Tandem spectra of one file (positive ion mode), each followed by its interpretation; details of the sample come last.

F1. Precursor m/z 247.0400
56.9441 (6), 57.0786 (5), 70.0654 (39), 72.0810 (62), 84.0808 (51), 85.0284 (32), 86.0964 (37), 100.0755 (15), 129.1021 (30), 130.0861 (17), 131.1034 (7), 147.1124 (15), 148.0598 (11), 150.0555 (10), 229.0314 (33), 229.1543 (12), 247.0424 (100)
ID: Tentative formulas, best first: C10H13Cl2N2O+, score 0.15. Small ions: 100.0755 C5H10NO+, 85.0284 C4H5O2+, 84.0808 C5H10N+, 72.0810 C4H10N+, 70.0654 C4H8N+. Possible markers: 84.0808 (lysine or pipecolate immonium), 70.0654 (proline immonium). Elutes at 0.3 min.

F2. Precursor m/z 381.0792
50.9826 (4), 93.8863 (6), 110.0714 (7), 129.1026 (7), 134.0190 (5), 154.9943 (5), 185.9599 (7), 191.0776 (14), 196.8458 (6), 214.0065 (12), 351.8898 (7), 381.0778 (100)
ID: Likely inorganic or metal-containing ion. This scan alone may not settle the call. Elutes at 0.3 min.

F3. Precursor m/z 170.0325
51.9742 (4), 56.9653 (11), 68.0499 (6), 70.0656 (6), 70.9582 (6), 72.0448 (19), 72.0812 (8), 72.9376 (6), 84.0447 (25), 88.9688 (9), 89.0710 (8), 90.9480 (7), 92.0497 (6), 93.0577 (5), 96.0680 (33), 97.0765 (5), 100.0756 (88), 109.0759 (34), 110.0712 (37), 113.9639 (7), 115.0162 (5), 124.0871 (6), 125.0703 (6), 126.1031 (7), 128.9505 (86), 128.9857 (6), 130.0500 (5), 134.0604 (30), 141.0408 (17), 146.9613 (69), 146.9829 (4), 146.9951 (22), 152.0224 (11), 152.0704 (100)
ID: Likely inorganic or metal-containing ion. This scan alone may not settle the call. Elutes at 0.3 min.

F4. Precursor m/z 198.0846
74.0964 (11, C4H12N+), 85.0757 (3, C4H9N2+), 86.0965 (7, C5H12N+), 103.9736 (3), 110.0712 (21, C5H8N3+ loss of CH5NaO3), 128.1069 (32), 129.0668 (4), 132.9580 (4), 138.0524 (67, C5H9NNaO2+ loss of CH4N2O), 152.0819 (6), 153.0632 (76, C5H10N2NaO2+ loss of CH3NO), 154.0495 (4), 155.0790 (24, C5H12N2NaO2+ loss of HNCO), 156.0769 (4, C6H10N3O2+ loss of H3NaO), 174.9902 (6), 179.9910 (6), 181.0585 (42, C6H10N2NaO3+ loss of NH3), 193.0017 (4), 198.0855 (100, C6H13N3NaO3+ precursor)
ID: Likely Citrulline, NC(=O)NCCCC(N)C(=O)O (C6H13N3O3, [M+Na]+). Class: Carboxylic acids and derivatives. Elutes at 0.3 min.
Candidates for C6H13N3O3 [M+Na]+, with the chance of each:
  Citrulline, NC(=O)NCCCC(N)C(=O)O, p=85%
  something else, p=15%

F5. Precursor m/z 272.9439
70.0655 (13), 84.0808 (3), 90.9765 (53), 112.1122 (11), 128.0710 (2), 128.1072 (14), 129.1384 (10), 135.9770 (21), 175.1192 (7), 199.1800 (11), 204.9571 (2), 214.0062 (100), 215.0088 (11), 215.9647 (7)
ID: Small ions: 70.0655 C4H8N+. Elutes at 0.3 min.

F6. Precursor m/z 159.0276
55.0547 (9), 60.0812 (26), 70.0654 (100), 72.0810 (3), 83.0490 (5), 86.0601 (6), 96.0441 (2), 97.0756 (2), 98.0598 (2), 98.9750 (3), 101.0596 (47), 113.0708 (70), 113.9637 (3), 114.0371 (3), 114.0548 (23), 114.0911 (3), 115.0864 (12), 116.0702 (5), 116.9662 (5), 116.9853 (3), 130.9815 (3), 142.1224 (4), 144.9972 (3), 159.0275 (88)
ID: Likely inorganic or metal-containing ion. This scan alone may not settle the call. Elutes at 0.3 min.

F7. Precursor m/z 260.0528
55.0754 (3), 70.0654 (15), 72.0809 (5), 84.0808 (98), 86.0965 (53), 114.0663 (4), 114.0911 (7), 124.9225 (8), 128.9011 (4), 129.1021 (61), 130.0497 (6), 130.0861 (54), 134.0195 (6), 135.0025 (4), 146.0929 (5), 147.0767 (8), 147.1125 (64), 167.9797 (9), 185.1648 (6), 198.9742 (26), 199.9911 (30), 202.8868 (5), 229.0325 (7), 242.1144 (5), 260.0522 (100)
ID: Best ion formula, uncertain: C11H11NNaO5+. Another ion of the same compound would help confirm this. Elutes at 0.3 min.

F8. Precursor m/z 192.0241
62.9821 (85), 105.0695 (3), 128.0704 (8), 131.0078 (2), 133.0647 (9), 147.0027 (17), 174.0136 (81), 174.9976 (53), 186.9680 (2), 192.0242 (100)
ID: Losses from the precursor: NH3 to 174.9976, H2O to 174.0136, CH3NO to 147.0027, C5H7NO3 to 62.9821. Elutes at 0.3 min.

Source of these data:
Organism: Rattus
Acquired on: Q Exactive
Preparation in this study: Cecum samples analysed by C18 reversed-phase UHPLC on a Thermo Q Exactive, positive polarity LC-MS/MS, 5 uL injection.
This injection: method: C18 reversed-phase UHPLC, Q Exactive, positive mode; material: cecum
Data set: SEED - Rat Cecum
Accession: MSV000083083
